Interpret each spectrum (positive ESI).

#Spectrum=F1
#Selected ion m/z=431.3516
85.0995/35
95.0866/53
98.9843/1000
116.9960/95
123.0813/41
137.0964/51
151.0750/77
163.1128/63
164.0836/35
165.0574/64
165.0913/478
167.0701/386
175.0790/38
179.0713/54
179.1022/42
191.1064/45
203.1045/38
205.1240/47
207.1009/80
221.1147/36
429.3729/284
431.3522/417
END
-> Tentative composition C28H47O3+. This scan alone may not settle the call. Elutes at 8.3 min.

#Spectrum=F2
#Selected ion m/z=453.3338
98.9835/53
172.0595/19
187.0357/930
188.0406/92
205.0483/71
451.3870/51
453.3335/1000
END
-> Tentative composition C28H46NaO3+. Elutes at 8.2 min.
Structure candidates for C28H46O3 [M+Na]+, most likely first: Cc1c(O)cc2c(c1C=O)OC(C)(CCCC(C)CCCC(C)CCCC(C)C)CC2 0.11 | Cc1cc(O)c(C=O)c2c1OC(C)(CCCC(C)CCCC(C)CCCC(C)C)CC2 0.10 | CC(=O)c1c(O)ccc2c1OC(C)(CCCC(C)CCCC(C)CCCC(C)C)CC2 0.06 | CC(=O)c1cc2c(cc1O)OC(C)(CCCC(C)CCCC(C)CCCC(C)C)CC2 0.04 | not listed 0.69

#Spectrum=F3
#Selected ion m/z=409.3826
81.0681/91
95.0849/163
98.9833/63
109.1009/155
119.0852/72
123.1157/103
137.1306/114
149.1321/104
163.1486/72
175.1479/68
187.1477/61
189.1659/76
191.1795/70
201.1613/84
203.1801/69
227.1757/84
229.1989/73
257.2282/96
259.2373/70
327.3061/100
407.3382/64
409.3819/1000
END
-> Ion formula C30H49+; adduct and structure open. Elutes at 8.3 min.

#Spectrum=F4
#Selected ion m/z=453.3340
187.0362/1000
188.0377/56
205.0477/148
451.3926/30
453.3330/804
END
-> Tentative composition C28H46NaO3+. Elutes at 8.2 min.
Structure candidates for C28H46O3 [M+Na]+, most likely first: Cc1c(O)cc2c(c1C=O)OC(C)(CCCC(C)CCCC(C)CCCC(C)C)CC2 0.11 | Cc1cc(O)c(C=O)c2c1OC(C)(CCCC(C)CCCC(C)CCCC(C)C)CC2 0.10 | CC(=O)c1c(O)ccc2c1OC(C)(CCCC(C)CCCC(C)CCCC(C)C)CC2 0.06 | CC(=O)c1cc2c(cc1O)OC(C)(CCCC(C)CCCC(C)CCCC(C)C)CC2 0.04 | not listed 0.69

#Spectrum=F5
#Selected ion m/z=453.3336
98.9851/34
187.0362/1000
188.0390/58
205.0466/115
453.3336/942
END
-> Tentative composition C28H46NaO3+. Elutes at 8.2 min.
Structure candidates for C28H46O3 [M+Na]+, most likely first: Cc1c(O)cc2c(c1C=O)OC(C)(CCCC(C)CCCC(C)CCCC(C)C)CC2 0.11 | Cc1cc(O)c(C=O)c2c1OC(C)(CCCC(C)CCCC(C)CCCC(C)C)CC2 0.10 | CC(=O)c1c(O)ccc2c1OC(C)(CCCC(C)CCCC(C)CCCC(C)C)CC2 0.06 | CC(=O)c1cc2c(cc1O)OC(C)(CCCC(C)CCCC(C)CCCC(C)C)CC2 0.04 | not listed 0.69

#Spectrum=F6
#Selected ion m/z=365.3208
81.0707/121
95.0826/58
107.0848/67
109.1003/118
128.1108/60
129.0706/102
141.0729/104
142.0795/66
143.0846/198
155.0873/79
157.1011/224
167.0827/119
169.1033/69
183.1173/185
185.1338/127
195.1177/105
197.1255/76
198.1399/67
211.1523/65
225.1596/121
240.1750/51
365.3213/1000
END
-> Tentative composition C27H41+. Elutes at 8.3 min.

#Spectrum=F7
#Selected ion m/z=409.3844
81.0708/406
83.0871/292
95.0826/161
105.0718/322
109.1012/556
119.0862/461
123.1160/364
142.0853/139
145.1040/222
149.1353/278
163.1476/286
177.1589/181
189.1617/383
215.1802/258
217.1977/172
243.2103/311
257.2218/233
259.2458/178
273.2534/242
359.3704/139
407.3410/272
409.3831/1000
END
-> Ion formula C30H49+; adduct and structure open. This scan alone may not settle the call. Elutes at 8.1 min.

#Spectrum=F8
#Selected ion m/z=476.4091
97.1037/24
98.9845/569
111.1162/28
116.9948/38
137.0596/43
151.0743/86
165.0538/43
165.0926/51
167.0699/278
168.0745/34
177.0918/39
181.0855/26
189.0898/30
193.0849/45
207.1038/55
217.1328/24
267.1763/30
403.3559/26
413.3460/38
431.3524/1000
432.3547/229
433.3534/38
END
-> Tentative composition C30H54NO3+. This scan alone may not settle the call. Elutes at 8.2 min.

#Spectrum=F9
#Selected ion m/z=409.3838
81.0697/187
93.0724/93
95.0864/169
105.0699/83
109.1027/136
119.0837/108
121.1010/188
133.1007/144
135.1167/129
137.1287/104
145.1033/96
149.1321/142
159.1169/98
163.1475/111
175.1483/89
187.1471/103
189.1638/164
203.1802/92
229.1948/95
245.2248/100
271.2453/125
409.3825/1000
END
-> Tentative composition C30H49+. Elutes at 8.3 min.

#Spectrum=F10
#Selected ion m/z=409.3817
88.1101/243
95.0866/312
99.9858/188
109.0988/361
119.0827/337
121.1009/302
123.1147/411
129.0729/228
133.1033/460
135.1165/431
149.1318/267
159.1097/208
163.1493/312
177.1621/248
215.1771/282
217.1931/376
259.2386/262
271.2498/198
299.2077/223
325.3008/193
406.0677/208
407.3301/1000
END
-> Tentative composition C30H49+. Some main peaks are unassigned, so the spectrum may be mixed. Elutes at 8.1 min.

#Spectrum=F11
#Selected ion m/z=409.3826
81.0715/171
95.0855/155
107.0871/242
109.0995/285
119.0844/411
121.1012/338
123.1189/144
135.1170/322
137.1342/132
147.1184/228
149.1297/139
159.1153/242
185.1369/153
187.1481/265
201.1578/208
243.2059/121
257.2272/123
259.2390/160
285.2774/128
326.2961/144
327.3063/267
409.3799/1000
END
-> Tentative composition C30H49+. Elutes at 8.3 min.

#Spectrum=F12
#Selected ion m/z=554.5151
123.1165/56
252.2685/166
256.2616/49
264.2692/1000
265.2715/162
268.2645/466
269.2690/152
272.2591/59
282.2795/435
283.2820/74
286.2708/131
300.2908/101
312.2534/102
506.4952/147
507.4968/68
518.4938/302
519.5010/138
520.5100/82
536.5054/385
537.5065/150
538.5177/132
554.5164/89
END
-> Likely formula C34H67NO4 ([M+H]+, ion C34H68NO4+). Class: Sphingolipids. Elutes at 8.3 min.

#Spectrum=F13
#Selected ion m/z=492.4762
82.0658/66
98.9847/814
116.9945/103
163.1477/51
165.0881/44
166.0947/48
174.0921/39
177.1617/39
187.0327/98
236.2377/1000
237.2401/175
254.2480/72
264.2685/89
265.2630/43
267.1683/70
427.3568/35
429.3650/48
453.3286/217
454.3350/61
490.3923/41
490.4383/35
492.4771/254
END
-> Probably Cer 32:1;O2, C32H63NO3, as [M+H-H2O]+. Some main peaks are unassigned, so the spectrum may be mixed. Elutes at 8.2 min.

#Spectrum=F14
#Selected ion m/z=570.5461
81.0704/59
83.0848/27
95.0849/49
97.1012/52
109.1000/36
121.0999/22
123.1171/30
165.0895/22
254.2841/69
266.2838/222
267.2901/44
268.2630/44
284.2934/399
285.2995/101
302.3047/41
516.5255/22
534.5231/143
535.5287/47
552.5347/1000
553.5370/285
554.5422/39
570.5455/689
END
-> Tentatively the lipid Cer 35:0;O3 (C35H71NO4, [M+H]+). Elutes at 8.4 min.

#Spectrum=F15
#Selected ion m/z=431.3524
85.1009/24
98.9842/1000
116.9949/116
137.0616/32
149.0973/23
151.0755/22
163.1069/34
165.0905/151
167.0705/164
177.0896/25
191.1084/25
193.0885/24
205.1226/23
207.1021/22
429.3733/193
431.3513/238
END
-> Tentative composition C28H47O3+. This scan alone may not settle the call. Some main peaks are unassigned, so the spectrum may be mixed. Elutes at 8.1 min.

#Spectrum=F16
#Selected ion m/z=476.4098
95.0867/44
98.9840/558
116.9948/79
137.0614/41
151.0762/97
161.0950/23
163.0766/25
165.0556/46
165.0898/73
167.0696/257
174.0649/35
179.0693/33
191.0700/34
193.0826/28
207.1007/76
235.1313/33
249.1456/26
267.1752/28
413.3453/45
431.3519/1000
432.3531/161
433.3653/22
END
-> Tentative composition C30H54NO3+. This scan alone may not settle the call. Elutes at 8.2 min.

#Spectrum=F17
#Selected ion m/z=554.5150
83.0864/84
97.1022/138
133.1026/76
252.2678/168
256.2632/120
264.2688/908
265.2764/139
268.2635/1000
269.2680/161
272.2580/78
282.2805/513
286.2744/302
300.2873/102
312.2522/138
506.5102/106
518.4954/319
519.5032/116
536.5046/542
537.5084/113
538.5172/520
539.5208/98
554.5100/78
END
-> Fragment formulas: 536.5046 C34H66NO3+, 286.2744 C17H36NO2+, 268.2635 C17H34NO+, 264.2688 C18H34N+. Likely formula C34H67NO4 ([M+H]+, ion C34H68NO4+). Class: Sphingolipids. Elutes at 8.3 min.

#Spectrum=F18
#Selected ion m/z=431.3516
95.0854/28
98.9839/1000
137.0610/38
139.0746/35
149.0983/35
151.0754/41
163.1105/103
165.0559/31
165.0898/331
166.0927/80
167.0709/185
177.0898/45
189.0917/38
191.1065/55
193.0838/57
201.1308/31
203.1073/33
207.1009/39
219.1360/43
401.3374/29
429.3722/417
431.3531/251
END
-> Tentative composition C28H47O3+. This scan alone may not settle the call. Some main peaks are unassigned, so the spectrum may be mixed. Elutes at 8.4 min.

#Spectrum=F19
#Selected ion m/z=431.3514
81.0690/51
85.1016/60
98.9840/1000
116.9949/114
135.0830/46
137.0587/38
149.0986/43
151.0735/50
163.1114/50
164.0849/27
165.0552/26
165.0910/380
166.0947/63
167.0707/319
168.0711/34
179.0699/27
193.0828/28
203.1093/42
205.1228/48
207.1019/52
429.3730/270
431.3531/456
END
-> Tentative composition C28H47O3+. This scan alone may not settle the call. Some main peaks are unassigned, so the spectrum may be mixed. Elutes at 8.3 min.

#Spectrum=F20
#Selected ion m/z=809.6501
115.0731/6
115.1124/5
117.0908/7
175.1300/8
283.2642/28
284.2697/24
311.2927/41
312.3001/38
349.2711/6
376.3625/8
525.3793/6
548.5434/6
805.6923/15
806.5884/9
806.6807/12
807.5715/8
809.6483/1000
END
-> [M+Na]+ of C46H90O9; a weak lead is CCCCCCCCCCCCCCCCCC(=O)OCCOCCOCCOCCOCCOCCOC(=O)CCCCCCCCCCCCCCC or something close to it. Another ion of the same compound would help confirm this. Elutes at 8.2 min.

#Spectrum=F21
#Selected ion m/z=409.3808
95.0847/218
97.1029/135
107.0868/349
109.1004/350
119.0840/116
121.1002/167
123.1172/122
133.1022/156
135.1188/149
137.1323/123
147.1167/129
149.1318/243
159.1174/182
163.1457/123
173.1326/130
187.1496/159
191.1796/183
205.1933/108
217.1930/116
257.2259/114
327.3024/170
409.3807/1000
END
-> Tentative composition C30H49+. Elutes at 8.3 min.

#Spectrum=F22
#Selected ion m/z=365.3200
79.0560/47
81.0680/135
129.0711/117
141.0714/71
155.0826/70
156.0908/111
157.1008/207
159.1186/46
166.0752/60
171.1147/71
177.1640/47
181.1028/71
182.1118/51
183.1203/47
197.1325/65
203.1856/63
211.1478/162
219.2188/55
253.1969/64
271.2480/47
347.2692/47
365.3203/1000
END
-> Tentative composition C27H41+. Elutes at 8.3 min.

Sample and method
Sample origin: Homo sapiens
Acquired on: maXis
This injection: material: feces (swab extract); method: RP C18 LC-MS/MS positive, maXis qTOF; extract: 90% ethanol
Title: AMG 500 antibiotics 09222016
Keywords: Fecal, American Gut, antibiotic
Repository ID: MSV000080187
